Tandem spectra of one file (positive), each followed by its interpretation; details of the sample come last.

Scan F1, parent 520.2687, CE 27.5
[335.2579, 100] = C21H35O3+
[186.0776, 14]
[185.0770, 21]
[184.0733, 45] = C5H15NO4P+
[135.1170, 4] = C10H15+
[125.0000, 12] = C2H6O4P+
[121.1015, 7] = C9H13+
[109.1015, 7] = C8H13+
[107.0860, 8] = C8H11+
[105.0701, 5] = C8H9+
[98.9845, 7] = H4O4P+
[95.0861, 19] = C7H11+
[93.0704, 16] = C7H9+
[91.0544, 7] = C7H7+
[88.0398, 6] = C3H6NO2+
[87.1004, 5]
[86.0970, 20] = C5H12N+
[81.0706, 26] = C6H9+
[79.0549, 13] = C6H7+
[69.0707, 7] = C5H9+
[67.0550, 26] = C5H7+
[60.0815, 4] = C3H10N+
[57.0343, 7] = C3H5O+
[55.0551, 6] = C4H7+
Assignment: A weak lead: LPS 18:3, C24H42NO9P, [M+H]+. Confidence 0.51.

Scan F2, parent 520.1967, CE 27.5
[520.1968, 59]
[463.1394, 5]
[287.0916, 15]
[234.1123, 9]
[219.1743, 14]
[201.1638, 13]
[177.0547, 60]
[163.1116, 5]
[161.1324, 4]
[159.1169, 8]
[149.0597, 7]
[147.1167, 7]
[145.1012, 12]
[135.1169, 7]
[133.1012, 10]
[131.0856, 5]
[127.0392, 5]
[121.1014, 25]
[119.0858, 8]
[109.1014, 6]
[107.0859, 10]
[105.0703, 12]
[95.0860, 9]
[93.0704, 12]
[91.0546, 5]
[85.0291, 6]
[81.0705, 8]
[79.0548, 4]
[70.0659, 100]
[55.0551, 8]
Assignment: By mass alone: 159.1169 C12H15+, 147.1167 C11H15+, 145.1012 C11H13+, 135.1169 C10H15+, 133.1012 C10H13+, 121.1014 C9H13+, 119.0858 C9H11+, 109.1014 C8H13+, 107.0859 C8H11+, 105.0703 C8H9+, 95.0860 C7H11+, 93.0704 C7H9+, 85.0291 C4H5O2+, 81.0705 C6H9+.

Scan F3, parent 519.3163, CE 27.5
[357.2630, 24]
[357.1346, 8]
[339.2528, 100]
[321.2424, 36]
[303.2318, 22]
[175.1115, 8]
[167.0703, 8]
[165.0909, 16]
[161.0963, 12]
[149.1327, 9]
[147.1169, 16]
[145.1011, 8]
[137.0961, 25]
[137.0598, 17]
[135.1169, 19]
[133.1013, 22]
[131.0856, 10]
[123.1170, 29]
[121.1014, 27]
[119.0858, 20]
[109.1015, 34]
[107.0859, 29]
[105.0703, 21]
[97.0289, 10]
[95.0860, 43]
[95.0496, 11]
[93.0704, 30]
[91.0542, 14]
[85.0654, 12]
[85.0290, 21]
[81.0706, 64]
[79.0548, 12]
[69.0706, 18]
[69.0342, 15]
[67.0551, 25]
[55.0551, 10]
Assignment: Candidate ion formulas, none certain: C26H47O10+ 0.74. The first would be C26H46O10 as [M+H]+. Assuming C26H47O10+: main product ions: 357.2630 C20H37O5+, 339.2528 C20H35O4+, 321.2424 C20H33O3+, 175.1115 C12H15O+, 167.0703 C9H11O3+, 165.0909 C10H13O2+, 161.0963 C11H13O+, 149.1327 C11H17+, 147.1169 C11H15+, 145.1011 C11H13+, 137.0961 C9H13O+, 137.0598 C8H9O2+, 135.1169 C10H15+, 133.1013 C10H13+, 131.0856 C10H11+, 123.1170 C9H15+, 121.1014 C9H13+, 119.0858 C9H11+, 109.1015 C8H13+, 107.0859 C8H11+, 105.0703 C8H9+, 97.0289 C5H5O2+, 95.0860 C7H11+, 95.0496 C6H7O+, 93.0704 C7H9+, 91.0542 C7H7+, 85.0654 C5H9O+, 85.0290 C4H5O2+, 81.0706 C6H9+, 79.0548 C6H7+, 69.0706 C5H9+, 69.0342 C4H5O+, 67.0551 C5H7+, 55.0551 C4H7+. Mass differences fit C6H10O5 to 357.2630, C6H12O6 to 339.2528.

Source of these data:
Source given for the study: Lespedeza thunbergii subsp. Formosa
Acquired on: Q Exactive
Data set: Reference metabolome of Lespedeza thunbergii subsp. Formosa, several tissues, redundant spectra removed
